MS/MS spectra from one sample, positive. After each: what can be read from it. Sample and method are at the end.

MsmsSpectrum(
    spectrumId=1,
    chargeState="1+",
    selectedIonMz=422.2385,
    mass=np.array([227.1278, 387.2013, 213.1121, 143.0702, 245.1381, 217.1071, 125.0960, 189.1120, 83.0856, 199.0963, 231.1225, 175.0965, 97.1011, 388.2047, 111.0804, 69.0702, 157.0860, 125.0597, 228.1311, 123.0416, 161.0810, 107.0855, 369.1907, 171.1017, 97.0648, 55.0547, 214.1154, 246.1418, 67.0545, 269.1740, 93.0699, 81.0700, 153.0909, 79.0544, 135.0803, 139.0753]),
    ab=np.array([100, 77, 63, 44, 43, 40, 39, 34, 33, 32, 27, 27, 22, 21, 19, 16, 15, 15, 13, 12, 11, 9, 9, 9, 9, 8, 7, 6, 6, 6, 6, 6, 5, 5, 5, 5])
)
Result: Neutral losses: H2O + NH3 to 387.2013. Peaks explained: 387.2013 C19H31O8+, 227.1278 C12H19O4+, 213.1121 C11H17O4+. Ion formula probably C19H36NO9+. Retention 2.8 min.

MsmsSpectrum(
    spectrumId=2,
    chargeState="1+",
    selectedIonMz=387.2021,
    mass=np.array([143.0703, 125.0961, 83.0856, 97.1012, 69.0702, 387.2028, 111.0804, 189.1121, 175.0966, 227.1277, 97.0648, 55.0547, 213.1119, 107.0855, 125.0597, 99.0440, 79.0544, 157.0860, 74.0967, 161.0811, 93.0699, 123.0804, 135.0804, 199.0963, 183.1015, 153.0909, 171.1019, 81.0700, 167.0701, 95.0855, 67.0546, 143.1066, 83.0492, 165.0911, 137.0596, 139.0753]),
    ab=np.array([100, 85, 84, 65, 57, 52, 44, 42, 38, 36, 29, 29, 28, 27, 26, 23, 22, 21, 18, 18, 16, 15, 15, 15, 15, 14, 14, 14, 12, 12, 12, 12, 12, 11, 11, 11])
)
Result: Ion C19H31O8+, likely [M+H]+ of C19H30O8; structure open. (p = 0.78). Retention 2.8 min.

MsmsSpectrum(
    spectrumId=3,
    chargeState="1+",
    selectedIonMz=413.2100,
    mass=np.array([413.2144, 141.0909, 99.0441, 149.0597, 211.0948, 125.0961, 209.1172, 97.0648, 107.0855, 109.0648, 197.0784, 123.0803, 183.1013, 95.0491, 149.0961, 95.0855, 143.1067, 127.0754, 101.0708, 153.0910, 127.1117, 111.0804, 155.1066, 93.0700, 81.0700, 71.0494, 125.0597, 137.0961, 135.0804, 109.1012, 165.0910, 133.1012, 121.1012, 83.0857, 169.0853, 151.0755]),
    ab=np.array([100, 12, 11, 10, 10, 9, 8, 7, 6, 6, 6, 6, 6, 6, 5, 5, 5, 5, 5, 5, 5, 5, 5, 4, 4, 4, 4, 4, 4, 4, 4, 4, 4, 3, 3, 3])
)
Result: Small ions: 107.0855 C8H11+, 101.0708 C4H9N2O+, 95.0855 C7H11+. No confident formula. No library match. Retention 2.8 min.

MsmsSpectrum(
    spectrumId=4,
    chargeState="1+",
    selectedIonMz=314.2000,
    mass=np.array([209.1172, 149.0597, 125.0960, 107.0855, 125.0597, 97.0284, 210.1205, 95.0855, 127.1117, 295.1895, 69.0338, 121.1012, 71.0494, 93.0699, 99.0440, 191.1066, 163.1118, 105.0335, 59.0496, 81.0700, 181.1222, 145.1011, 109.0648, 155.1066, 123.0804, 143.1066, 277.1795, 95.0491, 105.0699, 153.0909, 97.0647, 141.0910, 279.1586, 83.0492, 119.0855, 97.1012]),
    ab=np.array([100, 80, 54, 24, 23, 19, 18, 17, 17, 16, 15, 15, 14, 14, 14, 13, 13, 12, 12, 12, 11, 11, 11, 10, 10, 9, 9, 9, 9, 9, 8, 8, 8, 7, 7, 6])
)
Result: Small ions: 107.0855 C8H11+, 95.0855 C7H11+, 69.0338 C4H5O+. No confident formula. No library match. Retention 2.8 min.

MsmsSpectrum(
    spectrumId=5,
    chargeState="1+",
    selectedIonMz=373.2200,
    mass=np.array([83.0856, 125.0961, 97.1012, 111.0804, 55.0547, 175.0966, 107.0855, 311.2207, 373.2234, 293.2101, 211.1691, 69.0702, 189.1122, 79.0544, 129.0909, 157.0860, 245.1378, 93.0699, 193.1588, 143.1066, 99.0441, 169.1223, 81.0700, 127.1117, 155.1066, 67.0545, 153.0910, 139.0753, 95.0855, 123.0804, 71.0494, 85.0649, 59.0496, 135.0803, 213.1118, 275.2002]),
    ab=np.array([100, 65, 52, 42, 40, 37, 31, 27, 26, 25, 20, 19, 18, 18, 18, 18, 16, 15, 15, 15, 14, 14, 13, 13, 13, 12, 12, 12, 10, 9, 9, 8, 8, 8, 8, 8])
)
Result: Fragment formulas: 111.0804 C7H11O+, 97.1012 C7H13+, 83.0856 C6H11+, 55.0547 C4H7+. Ion C19H33O7+, likely [M+H]+ of C19H32O7; structure open. (p = 0.71). Retention 2.8 min.

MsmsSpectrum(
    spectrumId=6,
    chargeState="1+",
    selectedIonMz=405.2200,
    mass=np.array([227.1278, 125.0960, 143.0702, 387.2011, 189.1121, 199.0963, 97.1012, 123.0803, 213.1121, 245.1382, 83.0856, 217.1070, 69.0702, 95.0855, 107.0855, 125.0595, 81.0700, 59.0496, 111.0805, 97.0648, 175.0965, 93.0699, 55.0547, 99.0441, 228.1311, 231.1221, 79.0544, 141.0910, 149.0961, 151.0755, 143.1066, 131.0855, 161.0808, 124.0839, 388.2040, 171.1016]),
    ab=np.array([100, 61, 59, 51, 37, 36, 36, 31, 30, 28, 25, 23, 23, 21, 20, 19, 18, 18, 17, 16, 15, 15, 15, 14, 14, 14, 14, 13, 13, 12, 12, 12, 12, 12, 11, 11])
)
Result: Small ions: 97.1012 C7H13+, 83.0856 C6H11+, 69.0702 C5H9+. No confident formula. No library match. Retention 2.8 min.

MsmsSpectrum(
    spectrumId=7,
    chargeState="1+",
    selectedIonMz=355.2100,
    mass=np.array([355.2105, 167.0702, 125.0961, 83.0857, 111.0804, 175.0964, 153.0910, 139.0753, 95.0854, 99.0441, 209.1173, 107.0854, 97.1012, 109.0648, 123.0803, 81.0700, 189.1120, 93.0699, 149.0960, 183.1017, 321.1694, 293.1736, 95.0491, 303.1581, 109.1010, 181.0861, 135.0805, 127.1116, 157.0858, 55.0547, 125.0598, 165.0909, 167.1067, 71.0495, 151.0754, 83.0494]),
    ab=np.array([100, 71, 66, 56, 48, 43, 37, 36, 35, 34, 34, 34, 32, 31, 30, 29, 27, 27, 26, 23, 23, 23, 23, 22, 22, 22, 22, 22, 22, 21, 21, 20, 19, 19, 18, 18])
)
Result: Fragments: 175.0964 C8H15O4+, 167.0702 C9H11O3+, 111.0804 C7H11O+, 83.0857 C6H11+. Ion formula probably C19H31O6+. (p = 0.81). Retention 2.8 min.

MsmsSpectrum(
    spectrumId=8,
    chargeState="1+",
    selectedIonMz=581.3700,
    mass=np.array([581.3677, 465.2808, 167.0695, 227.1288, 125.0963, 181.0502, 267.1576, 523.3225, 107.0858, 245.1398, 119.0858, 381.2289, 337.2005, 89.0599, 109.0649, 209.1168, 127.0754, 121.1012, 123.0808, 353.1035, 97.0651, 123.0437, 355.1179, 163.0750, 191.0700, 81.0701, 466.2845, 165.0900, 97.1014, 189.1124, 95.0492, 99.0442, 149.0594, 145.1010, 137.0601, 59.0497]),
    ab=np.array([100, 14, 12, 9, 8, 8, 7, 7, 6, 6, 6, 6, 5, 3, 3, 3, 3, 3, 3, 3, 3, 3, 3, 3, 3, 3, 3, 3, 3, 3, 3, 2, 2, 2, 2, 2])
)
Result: Small ions: 119.0858 C9H11+, 107.0858 C8H11+, 89.0599 C4H9O2+. Often a marker: 89.0599 (polyethylene glycol unit); isomers are possible. No confident formula. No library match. Retention 2.8 min.

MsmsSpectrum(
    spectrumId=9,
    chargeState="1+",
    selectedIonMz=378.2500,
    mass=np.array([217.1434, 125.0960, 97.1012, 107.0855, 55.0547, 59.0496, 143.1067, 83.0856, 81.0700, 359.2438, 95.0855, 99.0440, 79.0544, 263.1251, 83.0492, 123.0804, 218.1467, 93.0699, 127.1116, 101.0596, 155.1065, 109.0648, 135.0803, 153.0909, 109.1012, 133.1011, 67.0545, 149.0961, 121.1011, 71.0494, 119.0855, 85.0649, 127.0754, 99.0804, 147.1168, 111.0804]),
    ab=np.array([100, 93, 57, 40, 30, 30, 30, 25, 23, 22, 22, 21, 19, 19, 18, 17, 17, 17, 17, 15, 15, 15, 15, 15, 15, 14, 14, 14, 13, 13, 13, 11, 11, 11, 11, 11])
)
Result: Ion formula probably C18H36NO7+. This ion alone may not settle the call. (p = 0.82). Retention 2.8 min.

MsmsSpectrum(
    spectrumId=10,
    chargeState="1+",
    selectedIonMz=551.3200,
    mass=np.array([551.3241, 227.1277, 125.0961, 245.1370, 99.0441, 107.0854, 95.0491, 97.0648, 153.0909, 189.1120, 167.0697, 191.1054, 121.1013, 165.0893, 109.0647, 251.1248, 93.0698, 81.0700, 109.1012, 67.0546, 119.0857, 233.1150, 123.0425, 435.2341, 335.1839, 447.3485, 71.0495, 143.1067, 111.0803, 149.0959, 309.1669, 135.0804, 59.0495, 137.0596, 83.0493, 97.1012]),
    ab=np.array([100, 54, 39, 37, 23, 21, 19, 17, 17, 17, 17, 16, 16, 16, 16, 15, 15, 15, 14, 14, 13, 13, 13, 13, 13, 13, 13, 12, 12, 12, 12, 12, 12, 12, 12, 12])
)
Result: Small ions: 107.0854 C8H11+, 93.0698 C7H9+, 81.0700 C6H9+. Tentative formulas, best first: C28H48NaO9+ (100% of fragment height). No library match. Retention 2.8 min.

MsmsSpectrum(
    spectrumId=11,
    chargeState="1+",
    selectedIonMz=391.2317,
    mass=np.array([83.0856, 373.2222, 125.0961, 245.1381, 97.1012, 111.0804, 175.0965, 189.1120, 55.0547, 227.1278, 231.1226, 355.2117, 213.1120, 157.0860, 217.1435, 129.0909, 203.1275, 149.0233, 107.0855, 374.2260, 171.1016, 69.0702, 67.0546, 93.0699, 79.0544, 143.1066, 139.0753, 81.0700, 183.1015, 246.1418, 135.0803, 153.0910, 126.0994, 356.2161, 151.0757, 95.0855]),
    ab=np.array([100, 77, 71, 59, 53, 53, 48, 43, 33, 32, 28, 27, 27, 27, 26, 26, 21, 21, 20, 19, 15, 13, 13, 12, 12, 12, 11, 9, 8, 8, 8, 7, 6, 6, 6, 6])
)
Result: Neutral losses: H2O to 373.2222, 2 H2O to 355.2117. Peaks explained: 373.2222 C19H33O7+, 245.1381 C12H21O5+, 175.0965 C8H15O4+, 111.0804 C7H11O+, 97.1012 C7H13+, 83.0856 C6H11+. Ion formula probably C19H35O8+. Retention 2.8 min.

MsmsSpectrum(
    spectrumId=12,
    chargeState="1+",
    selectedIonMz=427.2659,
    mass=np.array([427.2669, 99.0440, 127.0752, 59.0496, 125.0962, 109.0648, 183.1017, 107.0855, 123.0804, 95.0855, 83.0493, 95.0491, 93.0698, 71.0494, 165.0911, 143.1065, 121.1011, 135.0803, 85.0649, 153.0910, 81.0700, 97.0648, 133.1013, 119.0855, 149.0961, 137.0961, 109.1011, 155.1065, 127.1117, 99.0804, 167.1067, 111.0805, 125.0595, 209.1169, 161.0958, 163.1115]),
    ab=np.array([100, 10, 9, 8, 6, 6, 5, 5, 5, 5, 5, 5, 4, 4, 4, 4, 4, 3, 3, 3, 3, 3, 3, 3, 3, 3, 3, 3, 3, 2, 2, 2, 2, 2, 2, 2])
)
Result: Ion C21H40NaO7+, likely [M+Na]+ of C21H40O7; structure open. This ion alone may not settle the call. (p = 0.71). Retention 2.8 min.

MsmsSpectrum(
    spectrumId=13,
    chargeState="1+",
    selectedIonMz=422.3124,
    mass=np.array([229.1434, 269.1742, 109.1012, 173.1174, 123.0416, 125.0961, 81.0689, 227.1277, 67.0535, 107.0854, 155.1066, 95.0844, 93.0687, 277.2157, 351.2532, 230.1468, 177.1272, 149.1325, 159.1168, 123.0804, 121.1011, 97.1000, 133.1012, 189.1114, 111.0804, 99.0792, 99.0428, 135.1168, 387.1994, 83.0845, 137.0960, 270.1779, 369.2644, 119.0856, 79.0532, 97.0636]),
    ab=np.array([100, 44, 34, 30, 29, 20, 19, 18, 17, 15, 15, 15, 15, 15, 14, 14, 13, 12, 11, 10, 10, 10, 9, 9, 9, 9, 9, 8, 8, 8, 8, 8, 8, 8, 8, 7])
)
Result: Ion formula probably C21H44NO7+. This ion alone may not settle the call. (p = 0.75). Retention 2.9 min.

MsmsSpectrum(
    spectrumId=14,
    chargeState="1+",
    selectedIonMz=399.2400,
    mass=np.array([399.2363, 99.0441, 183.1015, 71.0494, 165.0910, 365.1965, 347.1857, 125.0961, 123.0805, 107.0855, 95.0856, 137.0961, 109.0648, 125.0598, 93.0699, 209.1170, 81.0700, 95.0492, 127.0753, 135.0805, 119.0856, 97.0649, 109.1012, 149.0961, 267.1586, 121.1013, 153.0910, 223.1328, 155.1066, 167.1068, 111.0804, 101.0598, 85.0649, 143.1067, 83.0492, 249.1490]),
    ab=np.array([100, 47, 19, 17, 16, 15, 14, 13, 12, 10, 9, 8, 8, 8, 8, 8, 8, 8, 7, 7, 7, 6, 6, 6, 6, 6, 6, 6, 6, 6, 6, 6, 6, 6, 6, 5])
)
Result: Ion formula probably C21H35O7+. This scan alone may not settle the call. (p = 0.67). Retention 2.9 min.

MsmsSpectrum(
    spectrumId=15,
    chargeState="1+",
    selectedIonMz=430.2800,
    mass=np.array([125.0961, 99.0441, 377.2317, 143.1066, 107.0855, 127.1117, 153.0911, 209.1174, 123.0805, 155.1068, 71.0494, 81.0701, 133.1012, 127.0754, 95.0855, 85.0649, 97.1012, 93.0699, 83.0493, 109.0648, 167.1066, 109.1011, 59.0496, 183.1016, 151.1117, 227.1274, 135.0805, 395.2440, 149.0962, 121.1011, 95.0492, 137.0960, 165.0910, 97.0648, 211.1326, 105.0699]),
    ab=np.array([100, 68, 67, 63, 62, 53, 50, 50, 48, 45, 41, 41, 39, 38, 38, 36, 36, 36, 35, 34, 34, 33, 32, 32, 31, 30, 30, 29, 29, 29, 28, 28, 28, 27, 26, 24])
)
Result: Neutral losses: H2O + NH3 to 395.2440. Fragment formulas: 377.2317 C22H33O5+, 143.1066 C8H15O2+, 99.0441 C5H7O2+. Ion C22H40NO7+, likely [M+NH4]+ of C22H36O7; structure open. (p = 0.87). Retention 2.9 min.

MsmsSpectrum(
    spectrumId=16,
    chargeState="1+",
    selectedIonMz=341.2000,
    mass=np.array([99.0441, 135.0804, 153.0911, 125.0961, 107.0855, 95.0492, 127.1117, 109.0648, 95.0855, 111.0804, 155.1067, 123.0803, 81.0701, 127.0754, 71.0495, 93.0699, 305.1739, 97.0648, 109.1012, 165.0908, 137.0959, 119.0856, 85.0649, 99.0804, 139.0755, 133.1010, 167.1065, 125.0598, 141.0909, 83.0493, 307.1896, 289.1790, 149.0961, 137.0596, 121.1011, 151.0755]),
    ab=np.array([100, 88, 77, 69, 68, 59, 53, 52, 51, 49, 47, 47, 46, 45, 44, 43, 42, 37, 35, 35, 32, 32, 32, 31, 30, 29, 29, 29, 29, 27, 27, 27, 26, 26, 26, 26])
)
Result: Small ions: 107.0855 C8H11+, 95.0855 C7H11+, 81.0701 C6H9+. No confident formula. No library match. Retention 2.9 min.

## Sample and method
Organism: Homo sapiens
MS platform: Q Exactive
Run details: extract: ethanol-water (9:1); method: C18 reverse phase, positive ESI, Q Exactive; time: day 6; material: arm skin swab
Tags: SEED, untargeted metabolomics, fecal
